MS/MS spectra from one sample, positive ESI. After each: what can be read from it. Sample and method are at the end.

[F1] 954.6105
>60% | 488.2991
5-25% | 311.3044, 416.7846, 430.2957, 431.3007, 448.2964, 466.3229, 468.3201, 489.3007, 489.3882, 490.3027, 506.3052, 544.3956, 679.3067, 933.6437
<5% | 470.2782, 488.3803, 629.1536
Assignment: Best ion formula, uncertain: C52H86N2NaO12+. What was isolated is the M+1 isotope of that ion. (p = 0.82). tR 5.0 min.

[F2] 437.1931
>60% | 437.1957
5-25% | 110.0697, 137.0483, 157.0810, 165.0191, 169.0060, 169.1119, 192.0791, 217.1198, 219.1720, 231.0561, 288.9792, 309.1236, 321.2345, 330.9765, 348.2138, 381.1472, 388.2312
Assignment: Best ion formula, uncertain: C24H30NaO6+. This scan alone may not settle the call. tR 5.7 min.

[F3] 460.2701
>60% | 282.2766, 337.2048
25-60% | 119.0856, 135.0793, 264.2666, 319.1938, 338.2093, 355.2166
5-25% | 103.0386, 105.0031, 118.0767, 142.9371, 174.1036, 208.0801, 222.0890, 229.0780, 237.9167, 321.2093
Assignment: Best ion formula, uncertain: C26H38NO6+. This scan alone may not settle the call. tR 5.9 min.

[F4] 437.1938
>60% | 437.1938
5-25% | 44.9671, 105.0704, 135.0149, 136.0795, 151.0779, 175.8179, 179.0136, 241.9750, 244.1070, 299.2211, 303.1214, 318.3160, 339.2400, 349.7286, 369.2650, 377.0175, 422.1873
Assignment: Best ion formula, uncertain: C24H30NaO6+. tR 6.1 min.

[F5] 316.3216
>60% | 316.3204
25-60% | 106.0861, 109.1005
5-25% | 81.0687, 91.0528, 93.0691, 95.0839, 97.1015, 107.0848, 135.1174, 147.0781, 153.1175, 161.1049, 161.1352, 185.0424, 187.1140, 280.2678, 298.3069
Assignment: Best ion formula, uncertain: C19H42NO2+. tR 6.1 min.

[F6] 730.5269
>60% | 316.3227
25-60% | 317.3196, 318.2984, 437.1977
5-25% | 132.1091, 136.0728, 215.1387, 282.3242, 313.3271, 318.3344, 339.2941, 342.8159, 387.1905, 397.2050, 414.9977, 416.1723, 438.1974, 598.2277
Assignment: Best ion formula, uncertain: C44H68N5O4+. Class: Steroids and steroid derivatives. (p = 0.52). tR 6.2 min.
Fragment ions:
  136.0728: C3H10N3O3+
  215.1387: C10H19N2O3+
  316.3227: C19H42NO2+
  317.3196: C23H41+
  339.2941: C24H37N+•
  387.1905: C19H25N5O4+•
  397.2050: C27H27NO2+•
  416.1723: C25H24N2O4+•
Ranked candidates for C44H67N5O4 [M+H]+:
  Ibrexafungerp, CC(C)C(C)C1(C)CCC2(C)C3CCC4C5(COCC4(C)C(OCC(C)(N)C(C)(C)C)C(n4ncnc4-c4ccncc4)C5)C3=CCC2(C)C1C(=O)O (46%)
  not listed (54%)

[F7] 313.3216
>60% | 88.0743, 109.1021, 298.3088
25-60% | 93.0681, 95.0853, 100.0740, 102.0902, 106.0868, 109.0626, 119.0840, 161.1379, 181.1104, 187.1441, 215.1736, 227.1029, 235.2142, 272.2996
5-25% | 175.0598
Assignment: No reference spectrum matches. Formula: undetermined. By mass alone: 109.1021 C8H13+, 106.0868 C4H12NO2+, 95.0853 C7H11+. tR 6.3 min.

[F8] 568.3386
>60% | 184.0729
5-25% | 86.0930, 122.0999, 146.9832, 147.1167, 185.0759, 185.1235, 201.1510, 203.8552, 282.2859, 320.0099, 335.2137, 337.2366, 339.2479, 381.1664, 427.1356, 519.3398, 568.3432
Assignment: A weak lead: LPC 22:6, C30H50NO7P, [M+H]+. (p = 0.57). tR 6.5 min.
Fragment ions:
  147.1167: C11H15+
  337.2366: C20H33O4+
  568.3432: C30H51NO7P+ precursor

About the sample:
Organism: Homo sapiens sputum microbiota with fermented food microbes
MS platform: maXis
Study design: Co-cultures of cystic fibrosis sputum samples with fermented food samples were grown in the WinCF system. Designs include fermented foods alone, sputum alone, sputum with food, and fermented foods at varying pH.
This injection: treatment: co-culture with fermented food FF5; material: cystic fibrosis sputum
Dataset: CF Sputum vs. Food
MassIVE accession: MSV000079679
